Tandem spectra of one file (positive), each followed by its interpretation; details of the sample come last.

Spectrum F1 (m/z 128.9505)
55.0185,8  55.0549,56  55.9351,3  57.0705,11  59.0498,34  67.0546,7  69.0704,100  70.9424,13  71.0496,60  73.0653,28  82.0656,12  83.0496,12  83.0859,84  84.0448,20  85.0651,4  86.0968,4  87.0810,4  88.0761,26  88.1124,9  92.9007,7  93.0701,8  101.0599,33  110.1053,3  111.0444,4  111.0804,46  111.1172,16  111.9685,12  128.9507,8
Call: Ion formula probably C2H3Cl2O2+. The call may need more than this one scan. Some main peaks are unassigned, so the spectrum may be mixed. RT 15 s.

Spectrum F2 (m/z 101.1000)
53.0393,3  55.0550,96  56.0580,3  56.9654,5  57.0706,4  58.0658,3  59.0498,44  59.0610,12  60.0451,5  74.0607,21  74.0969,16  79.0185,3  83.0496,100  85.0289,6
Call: No annotation. RT 15 s.

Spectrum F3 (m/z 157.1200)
55.0549,11 [C4H7+]  69.0704,43 [C5H9+]  70.9422,7  74.9380,10  78.9976,14  79.0548,4 [C6H7+]  81.0705,15 [C6H9+]  83.0495,4 [C5H7O+]  83.0861,4 [C6H11+]  93.0704,21 [C7H9+]  95.0860,19 [C7H11+]  97.0078,8  97.0650,27 [C6H9O+]  97.1016,14 [C7H13+]  102.0915,16  106.9920,34  111.0806,21 [C7H11O+]  111.1170,15 [C8H15+]  111.9684,100  113.9639,5  115.9642,31  121.1011,26 [C9H13+]  125.0029,10  129.9790,9  139.0753,14  139.1113,21 [C9H15O+]  139.9630,5  157.1224,11 [precursor]
Call: Composition C9H17O2+; not identified further. RT 16 s.

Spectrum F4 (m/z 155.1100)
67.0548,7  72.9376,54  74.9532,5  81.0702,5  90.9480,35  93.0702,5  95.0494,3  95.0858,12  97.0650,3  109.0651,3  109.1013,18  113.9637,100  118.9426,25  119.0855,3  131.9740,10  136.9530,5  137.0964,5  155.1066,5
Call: No annotation. RT 16 s.

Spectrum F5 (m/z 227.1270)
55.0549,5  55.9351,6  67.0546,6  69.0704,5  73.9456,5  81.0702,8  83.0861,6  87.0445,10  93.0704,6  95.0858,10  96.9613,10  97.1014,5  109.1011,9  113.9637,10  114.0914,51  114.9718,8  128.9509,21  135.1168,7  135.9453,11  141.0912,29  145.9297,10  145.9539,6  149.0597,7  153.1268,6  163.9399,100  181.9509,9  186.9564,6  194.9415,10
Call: Ion C12H19O4+, likely [M+H]+ of C12H18O4; structure open. Some main peaks are unassigned, so the spectrum may be mixed. RT 17 s.

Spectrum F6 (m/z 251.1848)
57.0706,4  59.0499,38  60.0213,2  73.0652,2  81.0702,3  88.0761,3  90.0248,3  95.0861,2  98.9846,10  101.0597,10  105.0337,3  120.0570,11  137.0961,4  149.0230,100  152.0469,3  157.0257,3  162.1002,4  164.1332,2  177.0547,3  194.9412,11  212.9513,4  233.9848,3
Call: Ion formula probably C12H27O5+. The call may need more than this one scan. Some main peaks are unassigned, so the spectrum may be mixed. RT 18 s.

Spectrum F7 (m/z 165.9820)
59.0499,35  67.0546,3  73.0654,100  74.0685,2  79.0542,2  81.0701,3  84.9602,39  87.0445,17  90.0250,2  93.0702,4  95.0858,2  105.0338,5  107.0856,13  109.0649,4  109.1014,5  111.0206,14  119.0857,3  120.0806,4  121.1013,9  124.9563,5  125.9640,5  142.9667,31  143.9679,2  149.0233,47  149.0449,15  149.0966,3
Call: Likely inorganic or metal-containing ion. RT 18 s.

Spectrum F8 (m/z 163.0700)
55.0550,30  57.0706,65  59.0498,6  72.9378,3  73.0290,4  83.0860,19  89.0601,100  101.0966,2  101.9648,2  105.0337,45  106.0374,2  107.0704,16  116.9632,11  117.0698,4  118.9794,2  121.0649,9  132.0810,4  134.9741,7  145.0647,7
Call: By mass alone: 107.0704 C4H11O3+, 89.0601 C4H9O2+. RT 20 s.

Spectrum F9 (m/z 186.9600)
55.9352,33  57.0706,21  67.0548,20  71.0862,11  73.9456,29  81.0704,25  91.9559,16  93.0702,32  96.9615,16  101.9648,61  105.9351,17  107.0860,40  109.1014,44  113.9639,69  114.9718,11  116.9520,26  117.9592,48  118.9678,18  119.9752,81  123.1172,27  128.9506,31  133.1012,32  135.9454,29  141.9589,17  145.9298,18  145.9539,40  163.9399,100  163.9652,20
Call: Likely inorganic or metal-containing ion. A better scan would help confirm this. RT 20 s.

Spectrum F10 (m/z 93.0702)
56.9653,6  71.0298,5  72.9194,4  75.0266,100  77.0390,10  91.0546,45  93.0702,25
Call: Composition C7H9+; not identified further. RT 21 s.

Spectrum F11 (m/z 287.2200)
63.0001,6  67.0300,3  69.0704,84 [C5H9+]  72.9191,4  75.0446,8 [C3H7O2+]  91.0544,5 [C7H7+]  95.0492,4 [C6H7O+]  98.9846,5  107.0494,25 [C7H7O+]  111.1168,100 [C8H15+]  119.0854,81 [C9H11+]  124.9995,13  135.0801,33 [C9H11O+]  160.9769,5  162.9731,5  207.0320,4  213.1408,4  224.9672,4  247.0620,4
Call: Likely 2,2,4-Trimethyl-1,3-pentadienol diisobutyrate, CC(C)C(=O)OCC(C)(C)C(OC(=O)C(C)C)C(C)C (C16H30O4, [M+H]+). RT 21 s.
Candidates for C16H30O4 [M+H]+, with the chance of each: 2,2,4-Trimethyl-1,3-pentadienol diisobutyrate, CC(C)C(=O)OCC(C)(C)C(OC(=O)C(C)C)C(C)C: 79%; not listed: 21%

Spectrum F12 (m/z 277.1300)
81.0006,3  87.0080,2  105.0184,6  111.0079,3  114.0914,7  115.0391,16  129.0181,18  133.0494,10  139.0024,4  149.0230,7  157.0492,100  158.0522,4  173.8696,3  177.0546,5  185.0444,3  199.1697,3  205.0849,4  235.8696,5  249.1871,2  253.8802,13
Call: By mass alone: 115.0391 C5H7O3+, 105.0184 C3H5O4+. RT 21 s.

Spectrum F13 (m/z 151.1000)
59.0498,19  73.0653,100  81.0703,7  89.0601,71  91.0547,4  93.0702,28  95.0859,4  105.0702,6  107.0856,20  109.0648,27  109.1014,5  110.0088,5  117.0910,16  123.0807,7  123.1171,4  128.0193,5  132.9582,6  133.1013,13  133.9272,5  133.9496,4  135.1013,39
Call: By mass alone: 123.0807 C8H11O+, 107.0856 C8H11+, 105.0702 C8H9+, 93.0702 C7H9+, 81.0703 C6H9+. RT 21 s.

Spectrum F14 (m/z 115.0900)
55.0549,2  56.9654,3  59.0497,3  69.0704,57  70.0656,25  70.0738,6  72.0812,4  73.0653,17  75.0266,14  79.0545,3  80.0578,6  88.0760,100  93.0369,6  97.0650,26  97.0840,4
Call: Not annotated. RT 21 s.

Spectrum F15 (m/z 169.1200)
67.0546,4 [C5H7+]  70.9583,5  71.0499,4  79.0548,4  81.0705,30 [C6H9+]  89.0602,4  91.0544,13 [C7H7+]  93.0701,72 [C7H9+]  95.0855,18 [C7H11+]  96.9614,23  105.0697,5 [C8H9+]  107.0856,79 [C8H11+]  109.0648,28 [C7H9O+]  109.1013,41 [C8H13+]  110.0090,4  111.0441,5 [C6H7O2+]  111.0806,15 [C7H11O+]  114.9716,17  123.0804,6 [C8H11O+]  123.1169,52 [C9H15+]  127.0752,5 [C7H11O2+]  128.9507,100  128.9711,6  133.1008,43 [C10H13+]  133.9268,4  151.1114,31 [C10H15O+]  151.9377,4  169.1216,18 [precursor]
Call: Ion C10H17O2+, likely [M+H]+ of C10H16O2; structure open. RT 21 s.

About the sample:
The study covers: Bacteria, Fungi
Mass spectrometer: Q Exactive Plus
Material: building material coupon swab
Setting: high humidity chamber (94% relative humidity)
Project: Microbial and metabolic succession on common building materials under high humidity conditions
